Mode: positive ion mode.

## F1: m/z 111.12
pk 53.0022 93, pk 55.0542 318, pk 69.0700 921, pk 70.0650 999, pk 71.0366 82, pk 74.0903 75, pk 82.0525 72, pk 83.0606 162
No annotation. Observed at 11 s.

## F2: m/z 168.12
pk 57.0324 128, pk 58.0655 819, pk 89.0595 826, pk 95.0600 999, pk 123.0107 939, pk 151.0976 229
Unknown. Observed at 12 s.

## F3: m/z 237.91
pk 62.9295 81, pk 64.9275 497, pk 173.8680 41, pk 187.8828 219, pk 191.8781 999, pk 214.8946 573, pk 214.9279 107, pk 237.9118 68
Reads as inorganic or metal-containing ion. Observed at 18 s.

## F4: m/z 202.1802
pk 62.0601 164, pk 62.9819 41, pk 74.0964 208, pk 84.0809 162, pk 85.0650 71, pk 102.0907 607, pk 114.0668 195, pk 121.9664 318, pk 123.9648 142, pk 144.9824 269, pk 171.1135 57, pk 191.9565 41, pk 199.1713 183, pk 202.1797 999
By mass alone: 85.0650 C5H9O+, 84.0809 C5H10N+, 74.0964 C4H12N+, 62.0601 C2H8NO+. Commonly read as 84.0809 (lysine or pipecolate immonium), though other structures fit. Observed at 7 s.

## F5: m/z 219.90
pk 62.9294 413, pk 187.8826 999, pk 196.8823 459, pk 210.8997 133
Reads as inorganic or metal-containing ion. Observed at 10 s.

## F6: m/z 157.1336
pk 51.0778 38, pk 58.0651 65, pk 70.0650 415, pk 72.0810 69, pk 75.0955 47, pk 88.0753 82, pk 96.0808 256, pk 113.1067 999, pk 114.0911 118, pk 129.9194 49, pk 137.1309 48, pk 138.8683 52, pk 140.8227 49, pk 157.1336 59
By mass alone: 114.0911 C6H12NO+, 113.1067 C6H13N2+, 96.0808 C6H10N+, 88.0753 C4H10NO+, 72.0810 C4H10N+, 70.0650 C4H8N+, 58.0651 C3H8N+. Commonly read as 70.0650 (proline immonium), though other structures fit. Observed at 7 s.

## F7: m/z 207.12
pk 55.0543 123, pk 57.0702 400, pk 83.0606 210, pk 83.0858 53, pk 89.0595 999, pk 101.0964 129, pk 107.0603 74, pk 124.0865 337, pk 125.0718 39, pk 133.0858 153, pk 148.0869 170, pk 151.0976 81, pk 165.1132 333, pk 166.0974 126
By mass alone: 133.0858 C6H13O3+, 124.0865 C6H10N3+, 83.0858 C6H11+, 83.0606 C4H7N2+, 57.0702 C4H9+, 55.0543 C4H7+. Commonly read as 133.0858 (polyethylene glycol unit), though other structures fit. Observed at 9 s.

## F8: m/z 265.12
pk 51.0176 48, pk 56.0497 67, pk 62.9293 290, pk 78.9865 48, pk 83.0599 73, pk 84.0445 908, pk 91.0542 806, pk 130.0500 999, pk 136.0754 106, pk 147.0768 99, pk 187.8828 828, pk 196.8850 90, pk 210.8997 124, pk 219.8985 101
By mass alone: 147.0768 C5H11N2O3+, 130.0500 C5H8NO3+, 91.0542 C7H7+, 84.0445 C4H6NO+, 83.0599 C4H7N2+, 56.0497 C3H6N+. Commonly read as 91.0542 (benzyl or tropylium), 84.0445 (glutamate or glutamine fragment), though other structures fit. Observed at 11 s.

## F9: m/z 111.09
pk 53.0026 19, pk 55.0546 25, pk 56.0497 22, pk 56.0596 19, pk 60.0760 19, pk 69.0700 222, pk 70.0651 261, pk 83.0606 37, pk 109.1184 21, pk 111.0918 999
By mass alone: 83.0606 C4H7N2+, 70.0651 C4H8N+, 69.0700 C5H9+, 56.0497 C3H6N+. Commonly read as 70.0651 (proline immonium), though other structures fit. Observed at 24 s.

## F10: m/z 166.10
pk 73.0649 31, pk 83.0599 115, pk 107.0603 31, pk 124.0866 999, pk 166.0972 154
No confident match or formula. Observed at 8 s.

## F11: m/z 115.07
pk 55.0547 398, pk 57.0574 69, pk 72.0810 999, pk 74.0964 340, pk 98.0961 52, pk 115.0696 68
Tentative composition C4H8N3O+. The selected precursor is its M+1 isotope peak. Observed at 14 s.

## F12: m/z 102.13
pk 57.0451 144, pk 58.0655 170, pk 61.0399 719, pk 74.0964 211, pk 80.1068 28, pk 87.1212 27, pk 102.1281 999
By mass alone: 58.0655 C3H8N+. Observed at 9 s.

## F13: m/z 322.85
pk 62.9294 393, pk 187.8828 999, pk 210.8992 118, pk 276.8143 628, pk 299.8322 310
Reads as inorganic or metal-containing ion. Observed at 5 s.

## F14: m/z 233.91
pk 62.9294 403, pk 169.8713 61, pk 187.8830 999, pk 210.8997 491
Reads as inorganic or metal-containing ion. Observed at 16 s.

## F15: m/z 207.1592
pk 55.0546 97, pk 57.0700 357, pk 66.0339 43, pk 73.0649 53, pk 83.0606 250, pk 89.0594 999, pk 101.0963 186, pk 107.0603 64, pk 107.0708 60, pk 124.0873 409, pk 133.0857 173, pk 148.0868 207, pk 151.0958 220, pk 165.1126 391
By mass alone: 148.0868 C8H10N3+, 133.0857 C6H13O3+, 107.0708 C4H11O3+, 107.0603 C6H7N2+, 101.0963 C6H13O+, 89.0594 C4H9O2+, 83.0606 C4H7N2+, 73.0649 C4H9O+, 57.0700 C4H9+. Commonly read as 133.0857 (polyethylene glycol unit), 89.0594 (polyethylene glycol unit), though other structures fit. Observed at 17 s.

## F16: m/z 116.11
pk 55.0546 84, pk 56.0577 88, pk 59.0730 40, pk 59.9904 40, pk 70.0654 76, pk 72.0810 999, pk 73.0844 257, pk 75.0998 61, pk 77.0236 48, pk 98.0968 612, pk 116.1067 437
No annotation. Observed at 21 s.

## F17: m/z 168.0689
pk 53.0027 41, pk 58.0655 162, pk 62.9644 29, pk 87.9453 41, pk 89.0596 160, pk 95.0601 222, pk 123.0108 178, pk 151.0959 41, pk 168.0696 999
By mass alone: 89.0596 C4H9O2+, 58.0655 C3H8N+. Commonly read as 89.0596 (polyethylene glycol unit), though other structures fit. Observed at 6 s.

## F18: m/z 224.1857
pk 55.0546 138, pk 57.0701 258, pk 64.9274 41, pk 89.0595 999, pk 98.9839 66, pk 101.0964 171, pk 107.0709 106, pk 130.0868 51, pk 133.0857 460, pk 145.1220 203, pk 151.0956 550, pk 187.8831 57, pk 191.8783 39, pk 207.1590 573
By mass alone: 107.0709 C4H11O3+. Observed at 1 s.

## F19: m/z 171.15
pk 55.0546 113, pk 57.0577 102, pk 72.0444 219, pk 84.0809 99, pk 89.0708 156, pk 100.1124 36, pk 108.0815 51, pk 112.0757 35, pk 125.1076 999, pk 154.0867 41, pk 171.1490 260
By mass alone: 125.1076 C7H13N2+, 89.0708 C3H9N2O+, 84.0809 C5H10N+, 72.0444 C3H6NO+, 55.0546 C4H7+. Observed at 8 s.

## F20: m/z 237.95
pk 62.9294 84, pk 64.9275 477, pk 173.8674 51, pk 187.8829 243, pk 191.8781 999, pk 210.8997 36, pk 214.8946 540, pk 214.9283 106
Reads as inorganic or metal-containing ion. Observed at 11 s.

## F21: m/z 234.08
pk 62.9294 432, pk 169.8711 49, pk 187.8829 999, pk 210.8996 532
Reads as inorganic or metal-containing ion. Observed at 21 s.

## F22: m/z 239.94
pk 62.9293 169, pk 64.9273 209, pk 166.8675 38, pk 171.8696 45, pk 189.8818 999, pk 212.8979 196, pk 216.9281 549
Reads as inorganic or metal-containing ion. Observed at 11 s.

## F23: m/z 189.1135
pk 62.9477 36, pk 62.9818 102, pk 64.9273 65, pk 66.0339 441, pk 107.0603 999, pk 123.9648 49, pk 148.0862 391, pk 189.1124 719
By mass alone: 107.0603 C6H7N2+, 66.0339 C4H4N+. Observed at 23 s.

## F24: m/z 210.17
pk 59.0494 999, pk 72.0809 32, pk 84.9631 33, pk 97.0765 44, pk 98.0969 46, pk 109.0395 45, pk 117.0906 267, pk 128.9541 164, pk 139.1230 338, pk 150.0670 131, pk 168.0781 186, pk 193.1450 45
By mass alone: 139.1230 C8H15N2+. Observed at 22 s.

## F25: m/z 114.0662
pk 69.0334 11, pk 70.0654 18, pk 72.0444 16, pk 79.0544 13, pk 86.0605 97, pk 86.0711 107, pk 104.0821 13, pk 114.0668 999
By mass alone: 86.0711 C3H8N3+, 86.0605 C4H8NO+, 72.0444 C3H6NO+, 70.0654 C4H8N+, 69.0334 C4H5O+. Commonly read as 70.0654 (proline immonium), though other structures fit. Observed at 16 s.

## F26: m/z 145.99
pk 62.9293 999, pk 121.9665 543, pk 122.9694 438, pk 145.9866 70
Reads as inorganic or metal-containing ion. Observed at 9 s.

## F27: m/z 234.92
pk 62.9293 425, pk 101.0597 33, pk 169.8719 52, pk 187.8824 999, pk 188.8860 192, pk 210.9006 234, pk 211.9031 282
Reads as inorganic or metal-containing ion. Observed at 13 s.

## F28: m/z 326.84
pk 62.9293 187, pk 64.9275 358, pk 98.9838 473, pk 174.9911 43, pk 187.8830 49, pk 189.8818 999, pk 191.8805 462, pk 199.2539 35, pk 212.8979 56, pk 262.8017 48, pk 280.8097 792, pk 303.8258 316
Reads as inorganic or metal-containing ion. Observed at 12 s.

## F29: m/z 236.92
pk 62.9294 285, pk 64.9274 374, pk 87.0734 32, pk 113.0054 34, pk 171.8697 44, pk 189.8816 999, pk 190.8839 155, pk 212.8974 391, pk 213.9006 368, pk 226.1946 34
Reads as inorganic or metal-containing ion. Observed at 9 s.

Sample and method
Source: Homo sapiens
Instrument: Q Exactive
Sample: smoking: NonSmoker; method: pHILIC, Q Exactive, positive mode MS/MS; clinical group: resistant hypertension patients; material: urine; extract: chloroform/methanol/water (1:3:1)
Title: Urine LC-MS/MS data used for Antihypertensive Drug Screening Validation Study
